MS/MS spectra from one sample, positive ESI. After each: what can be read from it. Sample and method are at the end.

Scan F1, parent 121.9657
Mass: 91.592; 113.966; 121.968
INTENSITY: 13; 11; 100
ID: Likely inorganic or metal-containing ion. This scan alone may not settle the call. Confidence 0.69. Observed at 3.6 min.

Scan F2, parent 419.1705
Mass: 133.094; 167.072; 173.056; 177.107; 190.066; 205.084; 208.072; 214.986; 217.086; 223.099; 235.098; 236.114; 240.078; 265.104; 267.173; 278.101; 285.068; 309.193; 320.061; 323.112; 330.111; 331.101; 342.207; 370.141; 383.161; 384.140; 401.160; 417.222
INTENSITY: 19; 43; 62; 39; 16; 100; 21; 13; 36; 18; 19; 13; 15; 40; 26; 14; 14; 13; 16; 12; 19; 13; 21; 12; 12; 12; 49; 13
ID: Mass differences fit H2O to 401.160. [M+H]+ of C22H26O8; best candidate, uncertain: syringaresinol, COc1cc(C2OCC3C(c4cc(OC)c(O)c(OC)c4)OCC23)cc(OC)c1O. Observed at 3.6 min.

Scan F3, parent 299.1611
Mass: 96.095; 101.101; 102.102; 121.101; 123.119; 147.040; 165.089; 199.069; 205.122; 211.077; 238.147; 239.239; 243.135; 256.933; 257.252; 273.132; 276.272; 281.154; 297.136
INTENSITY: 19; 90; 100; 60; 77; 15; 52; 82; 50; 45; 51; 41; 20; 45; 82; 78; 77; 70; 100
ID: Ion formula probably C19H23O3+. This scan alone may not settle the call. Some main peaks are unassigned, so the spectrum may be mixed. Observed at 3.6 min.

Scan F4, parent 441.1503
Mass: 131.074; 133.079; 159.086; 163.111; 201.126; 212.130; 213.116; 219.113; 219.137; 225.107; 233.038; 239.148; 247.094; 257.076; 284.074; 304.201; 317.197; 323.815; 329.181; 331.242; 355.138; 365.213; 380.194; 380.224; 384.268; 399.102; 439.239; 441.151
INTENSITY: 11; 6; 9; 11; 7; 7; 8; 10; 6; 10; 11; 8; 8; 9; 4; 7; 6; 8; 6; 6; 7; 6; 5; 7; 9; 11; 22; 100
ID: Mass differences fit C3H6 to 399.102. Ion formula probably C22H26NaO8+. Observed at 3.6 min.

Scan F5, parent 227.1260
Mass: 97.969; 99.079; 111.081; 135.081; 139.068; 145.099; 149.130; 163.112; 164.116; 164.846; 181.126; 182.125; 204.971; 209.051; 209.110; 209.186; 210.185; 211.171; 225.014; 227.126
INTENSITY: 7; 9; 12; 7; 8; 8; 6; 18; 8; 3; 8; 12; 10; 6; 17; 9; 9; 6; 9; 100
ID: Composition C12H19O4+; not identified further. This scan alone may not settle the call. Observed at 3.7 min.

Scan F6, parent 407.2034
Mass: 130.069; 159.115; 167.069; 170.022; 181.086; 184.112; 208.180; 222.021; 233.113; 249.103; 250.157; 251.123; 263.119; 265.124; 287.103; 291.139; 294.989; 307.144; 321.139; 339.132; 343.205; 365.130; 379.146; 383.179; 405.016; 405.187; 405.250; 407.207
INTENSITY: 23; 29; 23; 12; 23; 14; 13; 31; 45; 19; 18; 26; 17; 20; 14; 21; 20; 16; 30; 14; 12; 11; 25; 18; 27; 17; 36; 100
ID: Ion formula probably C22H31O7+. This scan alone may not settle the call. Some main peaks are unassigned, so the spectrum may be mixed. Observed at 3.7 min.

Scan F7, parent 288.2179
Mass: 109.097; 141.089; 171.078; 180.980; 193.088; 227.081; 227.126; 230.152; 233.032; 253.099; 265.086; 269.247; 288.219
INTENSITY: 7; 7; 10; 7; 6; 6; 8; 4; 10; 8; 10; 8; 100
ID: Ion formula probably C15H30NO4+. This scan alone may not settle the call. Observed at 3.7 min.

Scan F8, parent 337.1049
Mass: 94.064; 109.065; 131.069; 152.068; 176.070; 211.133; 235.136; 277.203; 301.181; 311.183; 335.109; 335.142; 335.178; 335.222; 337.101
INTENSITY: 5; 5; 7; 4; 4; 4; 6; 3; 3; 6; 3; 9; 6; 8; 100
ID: Composition C18H18NaO5+; not identified further. This ion alone may not settle the call. Observed at 3.7 min.

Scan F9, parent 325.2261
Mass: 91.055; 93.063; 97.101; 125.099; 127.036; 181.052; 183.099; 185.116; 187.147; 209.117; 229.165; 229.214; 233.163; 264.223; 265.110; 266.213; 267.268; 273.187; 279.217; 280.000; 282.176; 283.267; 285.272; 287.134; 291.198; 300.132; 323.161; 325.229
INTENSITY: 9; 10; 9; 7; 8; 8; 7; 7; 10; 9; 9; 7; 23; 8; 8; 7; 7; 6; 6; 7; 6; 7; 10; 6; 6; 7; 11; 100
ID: Composition C21H29N2O+; not identified further. Observed at 3.8 min.

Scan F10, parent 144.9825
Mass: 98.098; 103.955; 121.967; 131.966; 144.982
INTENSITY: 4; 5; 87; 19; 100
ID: Ion formula probably C5H2N2NaS+. This scan alone may not settle the call. Some main peaks are unassigned, so the spectrum may be mixed. Observed at 3.8 min.

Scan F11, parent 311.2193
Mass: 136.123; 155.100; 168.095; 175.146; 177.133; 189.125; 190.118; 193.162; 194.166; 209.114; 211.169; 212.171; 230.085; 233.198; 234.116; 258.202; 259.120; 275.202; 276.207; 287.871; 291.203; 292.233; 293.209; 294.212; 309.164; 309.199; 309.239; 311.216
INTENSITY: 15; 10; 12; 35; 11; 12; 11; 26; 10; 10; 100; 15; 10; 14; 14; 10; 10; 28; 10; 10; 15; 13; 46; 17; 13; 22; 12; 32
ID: Mass differences fit H2O to 293.209. Composition C18H31O4+; not identified further. This scan alone may not settle the call. Some main peaks are unassigned, so the spectrum may be mixed. Observed at 3.8 min.

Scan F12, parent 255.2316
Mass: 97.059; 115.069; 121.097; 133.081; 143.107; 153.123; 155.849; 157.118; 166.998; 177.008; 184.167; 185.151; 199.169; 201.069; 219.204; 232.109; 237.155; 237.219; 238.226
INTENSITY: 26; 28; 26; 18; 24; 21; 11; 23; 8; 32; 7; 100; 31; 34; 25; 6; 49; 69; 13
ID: Mass differences fit C4H8 to 199.169. Low-mass fragments fit 143.107 C8H15O2+. Formula: undetermined. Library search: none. Observed at 3.9 min.

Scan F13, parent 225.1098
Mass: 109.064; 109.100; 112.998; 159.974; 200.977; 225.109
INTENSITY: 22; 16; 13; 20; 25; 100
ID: Ion formula probably C10H18NaO4+. This scan alone may not settle the call. Observed at 3.9 min.

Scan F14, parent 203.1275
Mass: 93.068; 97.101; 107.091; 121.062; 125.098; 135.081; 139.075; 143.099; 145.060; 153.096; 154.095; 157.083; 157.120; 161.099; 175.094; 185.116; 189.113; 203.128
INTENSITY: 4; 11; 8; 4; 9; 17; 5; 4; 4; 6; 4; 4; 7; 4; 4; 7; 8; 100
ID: [M+H]+ of C10H18O4; best candidate, uncertain: COC(=O)CCCCCCCC(=O)O. Observed at 3.9 min.

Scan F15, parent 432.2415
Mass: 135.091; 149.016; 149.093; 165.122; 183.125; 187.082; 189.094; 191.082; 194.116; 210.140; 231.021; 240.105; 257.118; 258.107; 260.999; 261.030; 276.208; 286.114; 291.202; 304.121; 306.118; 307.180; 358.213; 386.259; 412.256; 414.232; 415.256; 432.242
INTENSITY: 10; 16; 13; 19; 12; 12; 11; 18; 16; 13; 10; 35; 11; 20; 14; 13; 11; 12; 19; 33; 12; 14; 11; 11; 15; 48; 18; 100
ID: Mass differences fit H2O to 414.232. Low-mass fragments fit 165.122 C6H17N2O3+. Formula: undetermined. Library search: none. Observed at 3.9 min.

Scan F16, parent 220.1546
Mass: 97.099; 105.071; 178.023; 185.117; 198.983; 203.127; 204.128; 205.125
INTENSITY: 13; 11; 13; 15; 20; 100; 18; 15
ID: Mass differences fit NH3 to 203.127, H2O + NH3 to 185.117. Ion formula probably C10H22NO4+. Confidence 0.89. Observed at 3.9 min.

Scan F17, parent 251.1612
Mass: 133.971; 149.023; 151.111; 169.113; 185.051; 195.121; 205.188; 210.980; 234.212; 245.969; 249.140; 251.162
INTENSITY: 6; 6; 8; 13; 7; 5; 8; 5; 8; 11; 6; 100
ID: Ion formula probably C13H24NaO3+. This scan alone may not settle the call. Observed at 3.9 min.

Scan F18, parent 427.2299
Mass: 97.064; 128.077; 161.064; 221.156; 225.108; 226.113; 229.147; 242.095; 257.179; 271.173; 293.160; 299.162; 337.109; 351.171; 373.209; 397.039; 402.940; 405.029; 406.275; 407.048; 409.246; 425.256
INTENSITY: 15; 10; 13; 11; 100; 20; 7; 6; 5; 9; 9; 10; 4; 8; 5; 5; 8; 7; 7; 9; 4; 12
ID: Ion formula probably C20H36NaO8+. This scan alone may not settle the call. Confidence 0.77. Observed at 3.9 min.

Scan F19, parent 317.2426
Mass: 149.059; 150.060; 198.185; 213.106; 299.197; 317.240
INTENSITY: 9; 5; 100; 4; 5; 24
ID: [M+H]+ of C16H32N2O4, probably 2-[2-(decanoylamino)ethyl-(2-hydroxyethyl)amino]acetic acid, CCCCCCCCCC(=O)NCCN(CCO)CC(=O)O. Likely class: Carboxylic acids and derivatives. This scan alone may not settle the call. Confidence 0.72. Observed at 3.9 min.
Possible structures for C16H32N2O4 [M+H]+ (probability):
  2-[2-(decanoylamino)ethyl-(2-hydroxyethyl)amino]acetic acid, CCCCCCCCCC(=O)NCCN(CCO)CC(=O)O, p=0.72
  not listed, p=0.28

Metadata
Organism: Homo sapiens
Mass spectrometer: maXis
Preparation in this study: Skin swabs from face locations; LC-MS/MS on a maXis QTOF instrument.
Material: facial skin swab
Treatment: Colgate facial cleanser
Time: day 14, 84 hours after use
Data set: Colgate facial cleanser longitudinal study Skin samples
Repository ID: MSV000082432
